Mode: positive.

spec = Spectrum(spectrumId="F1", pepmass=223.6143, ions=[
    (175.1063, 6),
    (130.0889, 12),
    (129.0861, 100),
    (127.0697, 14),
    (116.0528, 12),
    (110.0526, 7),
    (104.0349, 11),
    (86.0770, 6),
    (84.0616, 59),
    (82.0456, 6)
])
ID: Unknown. RT = 1.1 min

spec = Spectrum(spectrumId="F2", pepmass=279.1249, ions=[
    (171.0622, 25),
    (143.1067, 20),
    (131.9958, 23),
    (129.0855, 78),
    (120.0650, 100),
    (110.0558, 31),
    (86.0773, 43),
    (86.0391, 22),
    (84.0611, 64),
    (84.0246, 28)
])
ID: Not annotated. RT = 1.2 min

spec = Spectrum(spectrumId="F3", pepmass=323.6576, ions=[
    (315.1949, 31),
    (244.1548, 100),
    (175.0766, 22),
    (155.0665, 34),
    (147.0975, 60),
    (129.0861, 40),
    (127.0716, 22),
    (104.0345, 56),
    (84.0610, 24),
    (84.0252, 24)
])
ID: Fragments with one fitting formula: 104.0345 C3H6NO3+. RT = 1.2 min

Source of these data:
Mass spectrometer: maXis
This injection: extract: methanol; method: polar C18 reverse phase, positive ESI, maXis Q-ToF; medium: reinforced clostridial medium with bile salts; time: 72 h anaerobic incubation; run type: medium control; strain: Prevotella amnii CRIS 21A_A
Title: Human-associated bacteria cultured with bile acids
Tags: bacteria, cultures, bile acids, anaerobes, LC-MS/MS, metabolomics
